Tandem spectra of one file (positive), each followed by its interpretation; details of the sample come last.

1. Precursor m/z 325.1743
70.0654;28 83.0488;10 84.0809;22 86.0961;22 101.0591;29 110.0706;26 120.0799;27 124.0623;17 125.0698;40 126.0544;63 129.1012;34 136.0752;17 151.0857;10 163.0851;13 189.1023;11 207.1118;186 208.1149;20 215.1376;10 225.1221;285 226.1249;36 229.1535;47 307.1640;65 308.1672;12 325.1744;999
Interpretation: Ion formula probably C16H25N2O5+. A better scan would help confirm this. Confidence 0.69. Retention time: 3.8 min.
Fragment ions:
- 70.0654 = C4H8N+
- 84.0809 = C5H10N+
- 86.0961 = C5H12N+
- 101.0591 = C5H9O2+
- 125.0698 = C6H9N2O+
- 126.0544 = C6H8NO2+
- 136.0752 = C8H10NO+
- 163.0851 = C9H11N2O+
- 207.1118 = C11H15N2O2+
- 225.1221 = C11H17N2O3+
- 229.1535 = C11H21N2O3+ (loss of C5H4O2)
- 307.1640 = C16H23N2O4+ (loss of H2O)
- 325.1744 = C16H25N2O5+ (precursor)

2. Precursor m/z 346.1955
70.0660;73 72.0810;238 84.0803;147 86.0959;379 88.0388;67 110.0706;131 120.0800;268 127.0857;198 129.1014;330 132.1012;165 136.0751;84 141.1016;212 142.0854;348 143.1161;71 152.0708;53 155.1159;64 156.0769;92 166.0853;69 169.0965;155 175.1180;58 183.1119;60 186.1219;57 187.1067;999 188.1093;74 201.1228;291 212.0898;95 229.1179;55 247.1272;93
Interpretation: Tentatively Leu-Asp-Val, CC(C)CC(N)C(=O)NC(CC(=O)O)C(=O)NC(C(=O)O)C(C)C or a related isomer (C15H27N3O6, [M+H]+). Confidence 0.51. Retention time: 3.8 min.
Fragment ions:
- 72.0810 = C4H10N+
- 84.0803 = C5H10N+
- 86.0959 = C5H12N+
- 88.0388 = C3H6NO2+
- 110.0706 = C5H8N3+
- 127.0857 = C6H11N2O+
- 132.1012 = C6H14NO2+
- 136.0751 = C8H10NO+
- 141.1016 = C7H13N2O+
- 142.0854 = C7H12NO2+
- 152.0708 = C8H10NO2+
- 156.0769 = C6H10N3O2+
- 166.0853 = C9H12NO2+
- 169.0965 = C8H13N2O2+
- 183.1119 = C9H15N2O2+
- 186.1219 = C8H16N3O2+
- 187.1067 = C8H15N2O3+
- 201.1228 = C9H17N2O3+
- 212.0898 = C10H14NO4+
- 229.1179 = C10H17N2O4+
- 247.1272 = C10H19N2O5+ (loss of C5H9NO)

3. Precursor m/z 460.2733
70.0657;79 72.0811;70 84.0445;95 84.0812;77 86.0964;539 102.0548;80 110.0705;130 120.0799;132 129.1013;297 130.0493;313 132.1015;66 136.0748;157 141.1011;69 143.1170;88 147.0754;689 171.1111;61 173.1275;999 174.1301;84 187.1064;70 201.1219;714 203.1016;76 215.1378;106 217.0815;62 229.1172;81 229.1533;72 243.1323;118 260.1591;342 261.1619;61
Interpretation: C20H38N5O7+; most likely C20H37N5O7 as [M+H]+. No structure assigned. Confidence 0.90. Retention time: 3.8 min.
Fragment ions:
- 70.0657 = C4H8N+
- 72.0811 = C4H10N+
- 84.0445 = C4H6NO+
- 84.0812 = C5H10N+
- 86.0964 = C5H12N+
- 102.0548 = C4H8NO2+
- 110.0705 = C5H8N3+
- 130.0493 = C5H8NO3+
- 132.1015 = C6H14NO2+
- 136.0748 = C8H10NO+
- 141.1011 = C7H13N2O+
- 143.1170 = C7H15N2O+
- 147.0754 = C5H11N2O3+
- 173.1275 = C8H17N2O2+
- 187.1064 = C8H15N2O3+
- 201.1219 = C9H17N2O3+
- 203.1016 = C8H15N2O4+
- 215.1378 = C10H19N2O3+
- 217.0815 = C8H13N2O5+
- 229.1172 = C10H17N2O4+
- 229.1533 = C11H21N2O3+
- 243.1323 = C11H19N2O4+
- 260.1591 = C11H22N3O4+

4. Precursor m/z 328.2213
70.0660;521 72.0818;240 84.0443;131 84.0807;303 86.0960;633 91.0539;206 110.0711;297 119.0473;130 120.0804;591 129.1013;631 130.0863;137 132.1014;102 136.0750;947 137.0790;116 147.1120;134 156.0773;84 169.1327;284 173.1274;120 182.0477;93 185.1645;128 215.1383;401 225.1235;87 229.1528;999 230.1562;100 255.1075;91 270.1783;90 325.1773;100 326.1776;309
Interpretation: C16H30N3O4+; most likely C16H29N3O4 as [M+H]+. No structure assigned. Confidence 0.95. Retention time: 3.8 min.
Candidates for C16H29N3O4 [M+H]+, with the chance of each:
- Diprotin B, CC(C)CC(NC(=O)C1CCCN1C(=O)C(N)C(C)C)C(=O)O (0.15)
- CCC(C)C(NC(=O)C1CCCN1C(=O)C(N)C(C)C)C(=O)O (0.11)
- not listed (0.74)
Fragment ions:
- 84.0443 = C4H6NO+
- 84.0807 = C5H10N+
- 86.0960 = C5H12N+
- 91.0539 = C7H7+
- 110.0711 = C5H8N3+
- 119.0473 = C6H5N3+•
- 130.0863 = C6H12NO2+
- 132.1014 = C6H14NO2+
- 136.0750 = C8H10NO+
- 147.1120 = C6H15N2O2+
- 169.1327 = C9H17N2O+
- 173.1274 = C8H17N2O2+
- 185.1645 = C10H21N2O+
- 215.1383 = C10H19N2O3+
- 225.1235 = C11H17N2O3+
- 229.1528 = C11H21N2O3+ (loss of C5H9NO)

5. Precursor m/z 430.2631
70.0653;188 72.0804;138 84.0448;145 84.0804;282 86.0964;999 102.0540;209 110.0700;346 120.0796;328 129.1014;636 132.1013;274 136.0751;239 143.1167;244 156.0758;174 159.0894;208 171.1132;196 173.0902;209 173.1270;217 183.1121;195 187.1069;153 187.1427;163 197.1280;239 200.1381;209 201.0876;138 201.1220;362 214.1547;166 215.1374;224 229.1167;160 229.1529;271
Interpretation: Ion formula probably C19H36N5O6+. This spectrum alone may not be enough to confirm it. Confidence 0.63. Retention time: 3.9 min.
Fragment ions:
- 70.0653 = C4H8N+
- 72.0804 = C4H10N+
- 84.0448 = C4H6NO+
- 84.0804 = C5H10N+
- 86.0964 = C5H12N+
- 102.0540 = C4H8NO2+
- 110.0700 = C5H8N3+
- 132.1013 = C6H14NO2+
- 136.0751 = C8H10NO+
- 143.1167 = C7H15N2O+
- 156.0758 = C6H10N3O2+
- 171.1132 = C8H15N2O2+
- 173.1270 = C8H17N2O2+
- 183.1121 = C9H15N2O2+
- 187.1069 = C8H15N2O3+
- 187.1427 = C9H19N2O2+
- 197.1280 = C10H17N2O2+
- 200.1381 = C9H18N3O2+
- 201.0876 = C11H11N3O+•
- 201.1220 = C9H17N2O3+
- 214.1547 = C10H20N3O2+
- 215.1374 = C10H19N2O3+
- 229.1167 = C10H17N2O4+
- 229.1529 = C11H21N2O3+

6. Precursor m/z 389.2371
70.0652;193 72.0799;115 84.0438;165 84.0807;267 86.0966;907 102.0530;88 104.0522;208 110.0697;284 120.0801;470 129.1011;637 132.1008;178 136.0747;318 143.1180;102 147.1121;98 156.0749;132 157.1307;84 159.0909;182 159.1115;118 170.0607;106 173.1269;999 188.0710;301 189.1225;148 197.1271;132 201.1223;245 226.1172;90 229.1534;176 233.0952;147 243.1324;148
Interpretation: Ion formula probably C17H33N4O6+. Confidence 0.56. Retention time: 3.9 min.
Fragment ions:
- 70.0652 = C4H8N+
- 72.0799 = C4H10N+
- 84.0438 = C4H6NO+
- 84.0807 = C5H10N+
- 86.0966 = C5H12N+
- 132.1008 = C6H14NO2+
- 136.0747 = C8H10NO+
- 143.1180 = C7H15N2O+
- 147.1121 = C6H15N2O2+
- 159.0909 = C10H11N2+
- 159.1115 = C7H15N2O2+
- 173.1269 = C8H17N2O2+
- 188.0710 = C11H10NO2+
- 189.1225 = C8H17N2O3+
- 197.1271 = C10H17N2O2+
- 201.1223 = C9H17N2O3+
- 226.1172 = C10H16N3O3+
- 229.1534 = C11H21N2O3+
- 243.1324 = C11H19N2O4+

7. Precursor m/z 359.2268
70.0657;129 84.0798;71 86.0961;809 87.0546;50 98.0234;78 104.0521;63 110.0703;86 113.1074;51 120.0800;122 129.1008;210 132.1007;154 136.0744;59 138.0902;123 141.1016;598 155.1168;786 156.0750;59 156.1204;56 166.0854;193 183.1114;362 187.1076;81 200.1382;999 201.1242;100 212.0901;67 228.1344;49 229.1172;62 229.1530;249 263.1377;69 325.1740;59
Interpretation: Tentatively Asn-Ile-Leu, CCC(C)C(NC(=O)C(N)CC(N)=O)C(=O)NC(CC(C)C)C(=O)O or a related isomer (C16H30N4O5, [M+H]+). Class: Polypeptides. Confidence 0.52. Retention time: 3.9 min.
Fragment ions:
- 70.0657 = C4H8N+
- 84.0798 = C5H10N+
- 86.0961 = C5H12N+
- 87.0546 = C3H7N2O+
- 98.0234 = C4H4NO2+
- 110.0703 = C5H8N3+
- 113.1074 = C6H13N2+
- 132.1007 = C6H14NO2+
- 136.0744 = C8H10NO+
- 138.0902 = C8H12NO+
- 141.1016 = C7H13N2O+
- 155.1168 = C8H15N2O+
- 166.0854 = C9H12NO2+
- 183.1114 = C9H15N2O2+
- 187.1076 = C8H15N2O3+
- 200.1382 = C9H18N3O2+
- 212.0901 = C10H14NO4+
- 229.1172 = C10H17N2O4+
- 229.1530 = C11H21N2O3+
- 263.1377 = C14H19N2O3+ (loss of C2H12N2O2)

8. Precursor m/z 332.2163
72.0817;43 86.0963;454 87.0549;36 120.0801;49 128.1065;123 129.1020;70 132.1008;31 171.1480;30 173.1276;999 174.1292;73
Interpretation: Tentatively Ser-Ile-Leu, CCC(C)C(NC(=O)C(N)CO)C(=O)NC(CC(C)C)C(=O)O or a related isomer (C15H29N3O5, [M+H]+). Class: Carboxylic acids and derivatives. Confidence 0.51. Retention time: 4.0 min.
Candidates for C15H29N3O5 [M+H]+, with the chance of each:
- Ser-Ile-Ile, CCC(C)C(NC(=O)C(NC(=O)C(N)CO)C(C)CC)C(=O)O (0.16)
- Ser-Ile-Leu, CCC(C)C(NC(=O)C(N)CO)C(=O)NC(CC(C)C)C(=O)O (0.10)
- Ser-Leu-Leu, CC(C)CC(NC(=O)C(CC(C)C)NC(=O)C(N)CO)C(=O)O (0.04)
- Ser-Leu-Ile, CCC(C)C(NC(=O)C(CC(C)C)NC(=O)C(N)CO)C(=O)O (0.04)
- not listed (0.66)
Fragment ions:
- 86.0963 = C5H12N+
- 128.1065 = C7H14NO+
- 173.1276 = C8H17N2O2+

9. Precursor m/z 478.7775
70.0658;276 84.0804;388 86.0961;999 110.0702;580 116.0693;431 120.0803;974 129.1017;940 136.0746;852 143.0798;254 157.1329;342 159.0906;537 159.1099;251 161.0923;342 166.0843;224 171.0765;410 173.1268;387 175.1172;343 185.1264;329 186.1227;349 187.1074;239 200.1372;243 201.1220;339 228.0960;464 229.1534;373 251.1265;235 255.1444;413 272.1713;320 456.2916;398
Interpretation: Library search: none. No confident formula. Fragments with one fitting formula: 159.0906 C10H11N2+, 116.0693 C5H10NO2+, 110.0702 C5H8N3+, 86.0961 C5H12N+, 84.0804 C5H10N+, 70.0658 C4H8N+. Often a marker: 159.0906 (tryptophan immonium), 110.0702 (histidine immonium), 86.0961 (leucine or isoleucine immonium); isomers are possible. Retention time: 4.0 min.

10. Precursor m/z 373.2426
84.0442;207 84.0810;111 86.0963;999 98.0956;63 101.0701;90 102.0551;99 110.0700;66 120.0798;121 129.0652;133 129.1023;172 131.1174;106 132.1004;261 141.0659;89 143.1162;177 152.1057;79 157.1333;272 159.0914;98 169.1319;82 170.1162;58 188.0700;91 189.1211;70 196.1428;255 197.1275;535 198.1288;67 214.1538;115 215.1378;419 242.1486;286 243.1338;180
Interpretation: Tentatively Gln-Leu-Ile, CCC(C)C(NC(=O)C(CC(C)C)NC(=O)C(N)CCC(N)=O)C(=O)O or a related isomer (C17H32N4O5, [M+H]+). Confidence 0.51. Retention time: 4.0 min.
Fragment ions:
- 84.0442 = C4H6NO+
- 84.0810 = C5H10N+
- 86.0963 = C5H12N+
- 98.0956 = C6H12N+
- 101.0701 = C4H9N2O+
- 102.0551 = C4H8NO2+
- 110.0700 = C5H8N3+
- 129.0652 = C5H9N2O2+
- 131.1174 = C6H15N2O+
- 141.0659 = C6H9N2O2+
- 152.1057 = C9H14NO+
- 157.1333 = C8H17N2O+
- 159.0914 = C10H11N2+
- 169.1319 = C9H17N2O+
- 170.1162 = C9H16NO2+
- 188.0700 = C11H10NO2+
- 196.1428 = C10H18N3O+
- 197.1275 = C10H17N2O2+
- 214.1538 = C10H20N3O2+
- 215.1378 = C10H19N2O3+
- 242.1486 = C11H20N3O3+
- 243.1338 = C11H19N2O4+

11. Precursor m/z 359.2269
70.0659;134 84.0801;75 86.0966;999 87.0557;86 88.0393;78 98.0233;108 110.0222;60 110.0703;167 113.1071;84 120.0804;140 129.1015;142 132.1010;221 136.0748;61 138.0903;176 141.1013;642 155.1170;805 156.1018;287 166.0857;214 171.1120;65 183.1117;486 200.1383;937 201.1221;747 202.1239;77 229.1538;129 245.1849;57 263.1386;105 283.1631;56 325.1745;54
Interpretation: Tentatively Asn-Leu-Ile, CCC(C)C(NC(=O)C(CC(C)C)NC(=O)C(N)CC(N)=O)C(=O)O or a related isomer (C16H30N4O5, [M+H]+). Class: Polypeptides. Confidence 0.52. Retention time: 4.0 min.
Fragment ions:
- 84.0801 = C5H10N+
- 86.0966 = C5H12N+
- 87.0557 = C3H7N2O+
- 88.0393 = C3H6NO2+
- 98.0233 = C4H4NO2+
- 110.0703 = C5H8N3+
- 113.1071 = C6H13N2+
- 132.1010 = C6H14NO2+
- 136.0748 = C8H10NO+
- 138.0903 = C8H12NO+
- 141.1013 = C7H13N2O+
- 155.1170 = C8H15N2O+
- 156.1018 = C8H14NO2+
- 166.0857 = C9H12NO2+
- 171.1120 = C8H15N2O2+
- 183.1117 = C9H15N2O2+
- 200.1383 = C9H18N3O2+
- 201.1221 = C9H17N2O3+
- 229.1538 = C11H21N2O3+
- 245.1849 = C12H25N2O3+
- 263.1386 = C14H19N2O3+ (loss of C2H12N2O2)
- 283.1631 = C14H23N2O4+ (loss of C2H8N2O)

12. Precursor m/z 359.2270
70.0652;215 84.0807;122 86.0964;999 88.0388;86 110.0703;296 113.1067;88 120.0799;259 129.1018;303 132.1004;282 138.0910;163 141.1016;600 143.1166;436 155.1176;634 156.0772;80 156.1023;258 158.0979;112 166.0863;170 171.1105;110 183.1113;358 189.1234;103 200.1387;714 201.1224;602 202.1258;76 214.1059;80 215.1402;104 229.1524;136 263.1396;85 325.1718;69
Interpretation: Tentatively Asn-Ile-Leu, CCC(C)C(NC(=O)C(N)CC(N)=O)C(=O)NC(CC(C)C)C(=O)O or a related isomer (C16H30N4O5, [M+H]+). Class: Polypeptides. Confidence 0.52. Retention time: 4.0 min.
Fragment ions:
- 70.0652 = C4H8N+
- 84.0807 = C5H10N+
- 86.0964 = C5H12N+
- 88.0388 = C3H6NO2+
- 110.0703 = C5H8N3+
- 113.1067 = C6H13N2+
- 138.0910 = C8H12NO+
- 141.1016 = C7H13N2O+
- 143.1166 = C7H15N2O+
- 155.1176 = C8H15N2O+
- 156.1023 = C8H14NO2+
- 166.0863 = C9H12NO2+
- 183.1113 = C9H15N2O2+
- 189.1234 = C8H17N2O3+
- 200.1387 = C9H18N3O2+
- 201.1224 = C9H17N2O3+
- 214.1059 = C10H16NO4+
- 215.1402 = C13H17N3+•
- 229.1524 = C11H21N2O3+
- 263.1396 = C14H19N2O3+ (loss of C2H12N2O2)

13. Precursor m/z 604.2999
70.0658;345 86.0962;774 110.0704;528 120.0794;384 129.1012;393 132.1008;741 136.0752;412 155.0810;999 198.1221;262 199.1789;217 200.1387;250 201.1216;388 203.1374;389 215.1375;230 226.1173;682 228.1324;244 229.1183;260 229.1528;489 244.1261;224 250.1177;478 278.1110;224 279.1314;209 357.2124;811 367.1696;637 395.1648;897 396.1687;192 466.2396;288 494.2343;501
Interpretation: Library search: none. No confident formula. Fragments with one fitting formula: 110.0704 C5H8N3+, 86.0962 C5H12N+, 70.0658 C4H8N+. Often a marker: 110.0704 (histidine immonium), 86.0962 (leucine or isoleucine immonium), 70.0658 (proline immonium); isomers are possible. Retention time: 4.2 min.

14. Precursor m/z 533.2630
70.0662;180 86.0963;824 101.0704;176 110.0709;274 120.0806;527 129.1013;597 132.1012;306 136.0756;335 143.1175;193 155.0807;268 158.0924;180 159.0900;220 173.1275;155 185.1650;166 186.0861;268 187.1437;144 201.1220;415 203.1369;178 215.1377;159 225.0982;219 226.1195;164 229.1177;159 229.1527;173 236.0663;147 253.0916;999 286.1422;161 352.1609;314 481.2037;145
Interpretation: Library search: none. No confident formula. Fragments with one fitting formula: 136.0756 C8H10NO+, 101.0704 C4H9N2O+, 86.0963 C5H12N+. Often a marker: 136.0756 (tyrosine immonium), 86.0963 (leucine or isoleucine immonium); isomers are possible. Retention time: 4.2 min.

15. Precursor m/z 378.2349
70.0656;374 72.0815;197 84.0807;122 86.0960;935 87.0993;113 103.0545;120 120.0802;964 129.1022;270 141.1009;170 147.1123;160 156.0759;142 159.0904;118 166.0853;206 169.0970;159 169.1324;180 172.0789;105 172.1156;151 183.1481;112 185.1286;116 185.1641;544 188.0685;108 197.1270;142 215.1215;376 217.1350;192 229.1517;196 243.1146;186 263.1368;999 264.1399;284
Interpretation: C20H32N3O4+; most likely C20H31N3O4 as [M+H]+. No structure assigned. A better scan would help confirm this. Confidence 0.70. Retention time: 4.2 min.
Candidates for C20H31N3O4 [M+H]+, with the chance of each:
- Val-Leu-Phe, CC(C)CC(NC(=O)C(N)C(C)C)C(=O)NC(Cc1ccccc1)C(=O)O (0.12)
- Val-Ile-Phe, CCC(C)C(NC(=O)C(N)C(C)C)C(=O)NC(Cc1ccccc1)C(=O)O (0.05)
- not listed (0.83)
Fragment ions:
- 70.0656 = C4H8N+
- 72.0815 = C4H10N+
- 84.0807 = C5H10N+
- 86.0960 = C5H12N+
- 103.0545 = C8H7+
- 141.1009 = C7H13N2O+
- 147.1123 = C6H15N2O2+
- 156.0759 = C6H10N3O2+
- 159.0904 = C10H11N2+
- 166.0853 = C9H12NO2+
- 169.0970 = C8H13N2O2+
- 169.1324 = C9H17N2O+
- 183.1481 = C10H19N2O+
- 185.1286 = C9H17N2O2+
- 185.1641 = C10H21N2O+
- 197.1270 = C10H17N2O2+
- 263.1368 = C14H19N2O3+

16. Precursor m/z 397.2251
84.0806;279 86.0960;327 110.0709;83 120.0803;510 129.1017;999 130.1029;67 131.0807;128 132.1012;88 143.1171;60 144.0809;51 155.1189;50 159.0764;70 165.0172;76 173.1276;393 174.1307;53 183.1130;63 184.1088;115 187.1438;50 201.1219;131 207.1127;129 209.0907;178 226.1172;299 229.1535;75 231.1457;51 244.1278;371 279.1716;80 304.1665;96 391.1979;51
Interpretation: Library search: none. Candidate ion formulas, none certain: C19H33N4O3S+ 0.09. Fragments with one fitting formula: 144.0809 C10H10N+, 131.0807 C5H11N2O2+, 86.0960 C5H12N+, 84.0806 C5H10N+. Often a marker: 86.0960 (leucine or isoleucine immonium), 84.0806 (lysine or pipecolate immonium); isomers are possible. Retention time: 4.3 min.

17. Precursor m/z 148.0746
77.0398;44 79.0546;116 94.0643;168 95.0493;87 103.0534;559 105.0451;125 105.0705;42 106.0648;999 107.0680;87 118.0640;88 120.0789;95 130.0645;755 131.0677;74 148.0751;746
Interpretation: [M+H]+ of C9H9NO, probably O=C1CCc2ccccc2N1. Class: Quinolines and derivatives. Confidence 0.82. Retention time: 4.3 min.
Candidates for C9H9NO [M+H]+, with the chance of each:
- O=C1CCc2ccccc2N1 (0.82)
- not listed (0.18)
Fragment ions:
- 79.0546 = C6H7+ (loss of C3H3NO)
- 94.0643 = C6H8N+ (loss of C3H2O)
- 95.0493 = C6H7O+ (loss of C3H3N)
- 103.0534 = C8H7+ (loss of CH3NO)
- 105.0705 = C8H9+ (loss of HNCO)
- 106.0648 = C7H8N+ (loss of C2H2O)
- 118.0640 = C8H8N+ (loss of CH2O)
- 130.0645 = C9H8N+ (loss of H2O)
- 148.0751 = C9H10NO+ (precursor)

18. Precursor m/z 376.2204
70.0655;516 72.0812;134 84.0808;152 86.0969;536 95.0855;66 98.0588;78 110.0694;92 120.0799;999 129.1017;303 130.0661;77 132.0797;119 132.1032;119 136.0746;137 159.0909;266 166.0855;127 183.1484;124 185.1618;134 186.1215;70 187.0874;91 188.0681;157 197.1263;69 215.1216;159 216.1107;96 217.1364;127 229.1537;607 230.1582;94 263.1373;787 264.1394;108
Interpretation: C20H30N3O4+; most likely C20H29N3O4 as [M+H]+. No structure assigned. Confidence 0.89. Retention time: 4.3 min.
Fragment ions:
- 70.0655 = C4H8N+
- 72.0812 = C4H10N+
- 84.0808 = C5H10N+
- 86.0969 = C5H12N+
- 95.0855 = C7H11+
- 98.0588 = C5H8NO+
- 132.0797 = C9H10N+
- 136.0746 = C8H10NO+
- 159.0909 = C10H11N2+
- 166.0855 = C9H12NO2+
- 183.1484 = C10H19N2O+
- 229.1537 = C11H21N2O3+
- 263.1373 = C14H19N2O3+

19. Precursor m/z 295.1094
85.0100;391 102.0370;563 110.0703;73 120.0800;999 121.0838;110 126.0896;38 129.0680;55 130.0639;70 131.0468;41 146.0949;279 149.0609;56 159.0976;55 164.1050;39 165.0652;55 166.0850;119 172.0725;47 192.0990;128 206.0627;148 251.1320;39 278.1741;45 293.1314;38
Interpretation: C14H19N2O3S+; most likely C14H18N2O3S as [M+H]+. No structure assigned. Class: Carboxylic acids and derivatives. Confidence 0.89. Retention time: 4.4 min.
Candidates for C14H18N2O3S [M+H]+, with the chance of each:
- CC1NC(C(=O)NC(Cc2ccccc2)C(=O)O)CS1 (0.20)
- not listed (0.80)
Fragment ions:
- 85.0100 = C4H5S+
- 102.0370 = C4H8NS+
- 130.0639 = C9H8N+
- 146.0949 = C10H12N+
- 165.0652 = C8H9N2O2+
- 166.0850 = C9H12NO2+
- 206.0627 = C11H12NOS+ (loss of C3H7NO2)

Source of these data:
Source: Rattus norvegicus
Mass spectrometer: impact
Study design: Untargeted LC-MS/MS metabolomics of rat cecal contents arranged in a 96-deep-well plate, with blank wells interleaved between samples.
Method: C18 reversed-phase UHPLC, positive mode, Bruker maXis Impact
Material: cecal content
MassIVE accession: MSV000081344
